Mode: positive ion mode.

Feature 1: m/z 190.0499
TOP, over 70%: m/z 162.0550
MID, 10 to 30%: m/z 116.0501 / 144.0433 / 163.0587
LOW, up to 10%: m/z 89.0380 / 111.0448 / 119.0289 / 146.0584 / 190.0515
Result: Likely Kynurenic acid, O=C(O)c1cc(=O)c2ccccc2[nH]1 (C10H7NO3, [M+H]+). Confidence 0.79. RT = 67 s.
Peaks: 89.0380 = C7H5+ | 116.0501 = C8H6N+ (loss of C2H2O3) | 162.0550 = C9H8NO2+ (loss of CO) | 190.0515 = precursor
Ranked candidates for C10H7NO3 [M+H]+: Kynurenic acid, O=C(O)c1cc(=O)c2ccccc2[nH]1, p=0.79 | 8-hydroxy-2-quinolinecarboxylic acid, O=C(O)c1ccc2cccc(O)c2n1, p=0.05 | not listed, p=0.16

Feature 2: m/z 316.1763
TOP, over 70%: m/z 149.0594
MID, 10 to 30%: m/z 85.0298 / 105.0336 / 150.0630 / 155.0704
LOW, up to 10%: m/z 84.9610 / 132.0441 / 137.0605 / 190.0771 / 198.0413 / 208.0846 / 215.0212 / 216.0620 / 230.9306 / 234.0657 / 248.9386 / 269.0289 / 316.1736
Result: Ion formula C15H26NO6+; adduct and structure open. A better scan would help confirm this. Confidence 0.91. RT = 69 s.
Peaks: 105.0336 = C7H5O+ | 132.0441 = C8H6NO+ | 137.0605 = C8H9O2+ | 149.0594 = C9H9O2+ | 155.0704 = C8H11O3+ | 316.1736 = precursor

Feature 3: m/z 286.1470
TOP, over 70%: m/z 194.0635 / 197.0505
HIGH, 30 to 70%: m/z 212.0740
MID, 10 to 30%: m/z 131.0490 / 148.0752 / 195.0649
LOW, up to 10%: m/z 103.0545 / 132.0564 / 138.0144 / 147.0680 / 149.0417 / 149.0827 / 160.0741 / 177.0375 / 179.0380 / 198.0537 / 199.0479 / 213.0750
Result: Ion C14H24NO3S+, likely [M+H]+ of C14H23NO3S; structure open. Confidence 0.77. RT = 71 s.
Peaks: 103.0545 = C8H7+ | 131.0490 = C9H7O+ | 148.0752 = C9H10NO+ | 149.0417 = C9H9S+ | 197.0505 = C9H11NO2S+• | 212.0740 = C10H14NO2S+ (loss of C4H10O)

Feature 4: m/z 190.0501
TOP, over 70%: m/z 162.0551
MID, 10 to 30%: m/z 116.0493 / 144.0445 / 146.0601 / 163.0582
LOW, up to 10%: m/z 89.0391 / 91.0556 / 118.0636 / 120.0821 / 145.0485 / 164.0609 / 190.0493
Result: Likely Kynurenic acid, O=C(O)c1cc(=O)c2ccccc2[nH]1 (C10H7NO3, [M+H]+). Confidence 0.78. RT = 71 s.
Peaks: 89.0391 = C7H5+ | 116.0493 = C8H6N+ (loss of C2H2O3) | 144.0445 = C9H6NO+ (loss of CH2O2) | 146.0601 = C9H8NO+ (loss of CO2) | 162.0551 = C9H8NO2+ (loss of CO) | 190.0493 = precursor
Ranked candidates for C10H7NO3 [M+H]+: Kynurenic acid, O=C(O)c1cc(=O)c2ccccc2[nH]1, p=0.78 | 8-hydroxy-2-quinolinecarboxylic acid, O=C(O)c1ccc2cccc(O)c2n1, p=0.05 | not listed, p=0.17

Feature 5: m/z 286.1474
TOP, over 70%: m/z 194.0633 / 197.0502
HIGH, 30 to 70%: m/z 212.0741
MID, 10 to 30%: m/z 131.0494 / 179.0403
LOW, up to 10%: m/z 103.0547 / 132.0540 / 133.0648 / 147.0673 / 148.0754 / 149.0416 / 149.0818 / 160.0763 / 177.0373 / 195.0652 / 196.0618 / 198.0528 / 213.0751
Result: Ion C14H24NO3S+, likely [M+H]+ of C14H23NO3S; structure open. A better scan would help confirm this. Confidence 0.78. RT = 73 s.
Peaks: 103.0547 = C8H7+ | 131.0494 = C9H7O+ | 133.0648 = C9H9O+ | 148.0754 = C9H10NO+ | 149.0416 = C9H9S+ | 197.0502 = C9H11NO2S+• | 212.0741 = C10H14NO2S+ (loss of C4H10O)

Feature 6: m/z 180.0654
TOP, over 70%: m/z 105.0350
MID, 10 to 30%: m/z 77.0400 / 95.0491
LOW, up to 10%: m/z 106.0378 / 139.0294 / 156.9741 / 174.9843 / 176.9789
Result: Ion formula C9H10NO3+; adduct and structure open. A better scan would help confirm this. RT = 78 s

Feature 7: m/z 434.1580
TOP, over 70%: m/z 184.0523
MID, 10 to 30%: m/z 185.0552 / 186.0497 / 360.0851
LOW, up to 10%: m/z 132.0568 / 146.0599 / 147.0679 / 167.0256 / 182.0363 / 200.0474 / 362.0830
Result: Tentative composition C19H29ClNO8+. Confidence 0.57. RT = 81 s.
Peaks: 182.0363 = C9H9ClNO+ | 184.0523 = C9H11ClNO+ | 200.0474 = C9H11ClNO2+ | 360.0851 = C15H19ClNO7+ (loss of C4H10O)

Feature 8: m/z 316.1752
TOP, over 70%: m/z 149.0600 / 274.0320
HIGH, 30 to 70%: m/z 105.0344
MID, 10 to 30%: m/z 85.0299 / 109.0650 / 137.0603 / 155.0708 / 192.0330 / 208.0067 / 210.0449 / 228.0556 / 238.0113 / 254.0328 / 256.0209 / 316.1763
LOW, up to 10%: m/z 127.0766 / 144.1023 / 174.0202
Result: Ion formula C15H26NO6+; adduct and structure open. A better scan would help confirm this. RT = 87 s

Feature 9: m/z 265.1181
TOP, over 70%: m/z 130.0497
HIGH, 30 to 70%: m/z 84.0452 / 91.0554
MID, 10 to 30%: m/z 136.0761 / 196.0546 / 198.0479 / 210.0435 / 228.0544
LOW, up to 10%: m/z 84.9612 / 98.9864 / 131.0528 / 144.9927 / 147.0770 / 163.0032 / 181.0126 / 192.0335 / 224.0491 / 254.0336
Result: Likely Phenylacetylglutamine, NC(=O)CCC(NC(=O)Cc1ccccc1)C(=O)O (C13H16N2O4, [M+H]+). Confidence 0.77. RT = 91 s.
Peaks: 84.0452 = C4H6NO+ | 130.0497 = C5H8NO3+ | 136.0761 = C8H10NO+ | 147.0770 = C5H11N2O3+
Ranked candidates for C13H16N2O4 [M+H]+: Phenylacetylglutamine, NC(=O)CCC(NC(=O)Cc1ccccc1)C(=O)O, p=0.77 | not listed, p=0.23

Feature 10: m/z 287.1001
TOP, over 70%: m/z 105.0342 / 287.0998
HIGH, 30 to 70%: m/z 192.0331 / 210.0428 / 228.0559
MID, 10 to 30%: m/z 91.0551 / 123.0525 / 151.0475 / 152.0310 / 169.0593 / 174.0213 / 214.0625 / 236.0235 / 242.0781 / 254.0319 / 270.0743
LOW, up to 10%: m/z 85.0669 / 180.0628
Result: Likely Phenylacetylglutamine, NC(=O)CCC(NC(=O)Cc1ccccc1)C(=O)O (C13H16N2O4, [M+Na]+). RT = 93 s

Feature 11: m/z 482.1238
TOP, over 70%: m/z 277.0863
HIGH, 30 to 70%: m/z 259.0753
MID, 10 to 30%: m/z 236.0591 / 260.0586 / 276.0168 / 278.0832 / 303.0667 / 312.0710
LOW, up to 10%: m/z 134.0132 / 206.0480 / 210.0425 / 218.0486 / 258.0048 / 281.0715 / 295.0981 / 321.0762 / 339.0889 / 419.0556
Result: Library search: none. Formula candidates: C23H25NNaO7S+ (score 0.18, explains 94%). RT = 94 s

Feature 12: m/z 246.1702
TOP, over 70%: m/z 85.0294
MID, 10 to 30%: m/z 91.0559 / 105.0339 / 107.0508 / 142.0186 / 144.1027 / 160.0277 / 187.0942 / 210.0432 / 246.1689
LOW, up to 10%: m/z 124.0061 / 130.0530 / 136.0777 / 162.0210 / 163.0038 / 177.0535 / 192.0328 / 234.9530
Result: Tentative composition C12H24NO4+. Confidence 0.85. RT = 94 s.
Peaks: 85.0294 = C4H5O2+ | 105.0339 = C7H5O+ | 144.1027 = C7H14NO2+ | 246.1689 = precursor

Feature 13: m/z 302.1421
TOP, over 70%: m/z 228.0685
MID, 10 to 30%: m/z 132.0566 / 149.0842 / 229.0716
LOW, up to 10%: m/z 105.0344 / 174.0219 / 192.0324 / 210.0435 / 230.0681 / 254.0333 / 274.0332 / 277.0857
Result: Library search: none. Formula candidates: C14H24NO4S+ (score 0.38, explains 42%). RT = 97 s

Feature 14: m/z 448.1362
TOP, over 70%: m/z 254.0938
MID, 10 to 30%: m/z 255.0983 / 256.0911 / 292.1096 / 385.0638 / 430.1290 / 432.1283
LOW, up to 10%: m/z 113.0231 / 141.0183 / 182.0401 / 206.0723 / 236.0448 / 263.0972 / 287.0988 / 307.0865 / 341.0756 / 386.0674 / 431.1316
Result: Tentative composition C19H27ClNO9+. Confidence 0.76. RT = 101 s.
Peaks: 113.0231 = C5H5O3+ | 141.0183 = C6H5O4+ | 206.0723 = C12H13ClN+ | 254.0938 = C13H17ClNO2+ | 292.1096 = C16H19ClNO2+

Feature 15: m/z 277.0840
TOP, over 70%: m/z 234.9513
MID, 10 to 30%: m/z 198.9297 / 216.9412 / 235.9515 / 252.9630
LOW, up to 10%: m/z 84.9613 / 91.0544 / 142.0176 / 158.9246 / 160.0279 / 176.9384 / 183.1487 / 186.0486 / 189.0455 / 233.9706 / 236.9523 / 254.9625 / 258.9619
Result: Likely inorganic or metal-containing ion. Confidence 0.80. RT = 111 s

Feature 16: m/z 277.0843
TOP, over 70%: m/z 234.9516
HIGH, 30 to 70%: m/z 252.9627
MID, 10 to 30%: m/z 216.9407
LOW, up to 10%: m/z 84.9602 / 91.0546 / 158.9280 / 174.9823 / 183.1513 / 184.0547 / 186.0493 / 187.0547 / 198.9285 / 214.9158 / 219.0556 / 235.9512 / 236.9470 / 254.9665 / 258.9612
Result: Likely inorganic or metal-containing ion. Confidence 0.80. RT = 113 s

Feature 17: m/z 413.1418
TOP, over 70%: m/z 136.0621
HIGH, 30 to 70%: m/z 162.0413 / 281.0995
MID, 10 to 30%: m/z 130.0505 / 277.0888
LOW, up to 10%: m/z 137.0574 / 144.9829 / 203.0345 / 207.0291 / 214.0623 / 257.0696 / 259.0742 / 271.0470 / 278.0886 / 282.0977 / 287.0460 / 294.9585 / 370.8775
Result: Likely N6-Threonylcarbamoyladenosine, CC(O)C(NC(=O)Nc1ncnc2c1ncn2C1OC(CO)C(O)C1O)C(=O)O (C15H20N6O8, [M+H]+). Confidence 0.80. RT = 114 s.
Peaks: 130.0505 = C5H8NO3+ | 136.0621 = C5H6N5+ protonated adenine | 162.0413 = C6H4N5O+ | 271.0470 = C12H7N4O4+ | 277.0888 = C7H13N6O6+ | 278.0886 = C11H12N5O4+ | 281.0995 = C10H13N6O4+
Ranked candidates for C15H20N6O8 [M+H]+: N6-Threonylcarbamoyladenosine, CC(O)C(NC(=O)Nc1ncnc2c1ncn2C1OC(CO)C(O)C1O)C(=O)O, p=0.80 | not listed, p=0.20

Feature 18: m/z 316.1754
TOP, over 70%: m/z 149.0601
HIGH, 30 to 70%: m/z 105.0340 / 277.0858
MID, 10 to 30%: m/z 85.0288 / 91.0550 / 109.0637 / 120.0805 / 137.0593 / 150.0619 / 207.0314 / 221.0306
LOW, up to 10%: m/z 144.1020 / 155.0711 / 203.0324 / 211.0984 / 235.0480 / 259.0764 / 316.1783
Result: Tentative composition C15H26NO6+. Confidence 0.80. RT = 116 s.
Peaks: 85.0288 = C4H5O2+ | 91.0550 = C7H7+ | 105.0340 = C7H5O+ | 120.0805 = C8H10N+ | 137.0593 = C8H9O2+ | 144.1020 = C7H14NO2+ | 149.0601 = C9H9O2+ | 155.0711 = C8H11O3+ | 316.1783 = precursor
Ranked candidates for C15H22O6 [M+NH4]+: 2-[2-[2-(2-hydroxyethoxy)ethoxy]ethoxy]ethyl benzoate, O=C(OCCOCCOCCOCCO)c1ccccc1, p=0.30 | not listed, p=0.70

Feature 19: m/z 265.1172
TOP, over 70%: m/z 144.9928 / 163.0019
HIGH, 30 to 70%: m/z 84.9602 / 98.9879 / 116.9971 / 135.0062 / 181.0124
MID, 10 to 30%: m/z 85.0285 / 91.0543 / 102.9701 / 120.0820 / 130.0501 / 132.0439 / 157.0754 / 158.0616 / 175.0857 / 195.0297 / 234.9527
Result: Tentative composition C13H17N2O4+. Much of the strong signal is not assigned to this ion. RT = 124 s

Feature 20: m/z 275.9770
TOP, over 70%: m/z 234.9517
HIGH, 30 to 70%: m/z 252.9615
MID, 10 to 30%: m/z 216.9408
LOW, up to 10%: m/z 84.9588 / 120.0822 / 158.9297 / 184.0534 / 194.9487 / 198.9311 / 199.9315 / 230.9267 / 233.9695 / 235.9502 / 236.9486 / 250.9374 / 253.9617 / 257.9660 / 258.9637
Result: Likely inorganic or metal-containing ion. Confidence 0.80. RT = 138 s

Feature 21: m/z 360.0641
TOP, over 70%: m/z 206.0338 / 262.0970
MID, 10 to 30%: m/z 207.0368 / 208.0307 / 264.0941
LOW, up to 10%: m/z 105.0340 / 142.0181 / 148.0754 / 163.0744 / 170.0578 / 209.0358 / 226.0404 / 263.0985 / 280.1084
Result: Ion C13H20ClNNaO5S+, likely [M+Na]+ of C13H20ClNO5S; structure open. Another ion of the same compound would help confirm this. Confidence 0.89. RT = 138 s.
Peaks: 105.0340 = C7H5O+ | 206.0338 = C9H10ClNNaO+ | 262.0970 = C13H18ClNNaO+ (loss of H2O4S)

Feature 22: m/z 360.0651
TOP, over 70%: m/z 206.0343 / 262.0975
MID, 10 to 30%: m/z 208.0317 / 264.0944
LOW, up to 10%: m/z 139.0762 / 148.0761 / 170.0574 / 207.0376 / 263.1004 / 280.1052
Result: Ion C13H20ClNNaO5S+, likely [M+Na]+ of C13H20ClNO5S; structure open. Class: Organic sulfuric acids and derivatives. Another ion of the same compound would help confirm this. Confidence 0.89. RT = 145 s.
Peaks: 206.0343 = C9H10ClNNaO+ | 262.0975 = C13H18ClNNaO+ (loss of H2O4S)

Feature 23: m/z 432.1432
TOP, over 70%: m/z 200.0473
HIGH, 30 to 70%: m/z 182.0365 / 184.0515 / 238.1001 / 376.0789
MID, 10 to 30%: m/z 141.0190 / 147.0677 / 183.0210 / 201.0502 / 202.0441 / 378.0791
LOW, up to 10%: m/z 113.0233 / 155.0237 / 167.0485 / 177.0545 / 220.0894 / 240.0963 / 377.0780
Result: Ion C19H27ClNO8+, likely [M+H]+ of C19H26ClNO8; structure open. Confidence 0.85. RT = 147 s.
Peaks: 113.0233 = C5H5O3+ | 141.0190 = C6H5O4+ | 147.0677 = C9H9NO+• | 167.0485 = C12H7O+ | 177.0545 = C10H9O3+ | 182.0365 = C9H9ClNO+ | 183.0210 = C9H8ClO2+ | 184.0515 = C9H11ClNO+ | 200.0473 = C9H11ClNO2+ | 220.0894 = C13H15ClN+ | 238.1001 = C13H17ClNO+ | 376.0789 = C15H19ClNO8+ (loss of C4H8)
Ranked candidates for C19H26ClNO8 [M+H]+: CC(NC(C)(C)C)C(=O)c1ccc(OC2OC(C(=O)O)C(O)C(O)C2O)c(Cl)c1, p=0.17 | not listed, p=0.83

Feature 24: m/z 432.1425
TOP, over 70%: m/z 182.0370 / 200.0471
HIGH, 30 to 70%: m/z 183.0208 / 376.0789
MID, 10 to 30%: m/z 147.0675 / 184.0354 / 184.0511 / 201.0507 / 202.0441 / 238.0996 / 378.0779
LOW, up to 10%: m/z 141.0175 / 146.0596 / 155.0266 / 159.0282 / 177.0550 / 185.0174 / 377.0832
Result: Ion C19H27ClNO8+, likely [M+H]+ of C19H26ClNO8; structure open. Confidence 0.87. RT = 148 s.
Peaks: 141.0175 = C6H5O4+ | 146.0596 = C9H8NO+ | 147.0675 = C9H9NO+• | 155.0266 = C8H8ClO+ | 159.0282 = C6H7O5+ | 177.0550 = C10H9O3+ | 182.0370 = C9H9ClNO+ | 183.0208 = C9H8ClO2+ | 184.0511 = C12H8O2+• | 200.0471 = C9H11ClNO2+ | 238.0996 = C13H17ClNO+ | 376.0789 = C15H19ClNO8+ (loss of C4H8)
Ranked candidates for C19H26ClNO8 [M+H]+: CC(NC(C)(C)C)C(=O)c1ccc(OC2OC(C(=O)O)C(O)C(O)C2O)c(Cl)c1, p=0.17 | not listed, p=0.83

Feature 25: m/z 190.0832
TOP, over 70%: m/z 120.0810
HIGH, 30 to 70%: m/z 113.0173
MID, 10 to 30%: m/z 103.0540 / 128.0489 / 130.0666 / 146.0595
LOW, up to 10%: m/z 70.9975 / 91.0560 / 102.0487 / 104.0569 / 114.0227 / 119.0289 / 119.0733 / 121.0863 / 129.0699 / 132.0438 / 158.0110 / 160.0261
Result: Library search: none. Formula: undetermined. Fragments with one fitting formula: 120.0810 C8H10N+. Commonly read as 120.0810 (phenylalanine immonium), though other structures fit. RT = 152 s

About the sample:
Organism or sample type: Homo sapiens
Instrument: impact
Preparation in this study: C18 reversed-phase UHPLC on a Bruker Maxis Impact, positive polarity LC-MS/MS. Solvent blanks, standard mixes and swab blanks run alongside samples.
This injection: material: Urine; clinical group: non-type 1 diabetes; method: C18 RP-UHPLC, positive mode, Bruker Maxis Impact
Data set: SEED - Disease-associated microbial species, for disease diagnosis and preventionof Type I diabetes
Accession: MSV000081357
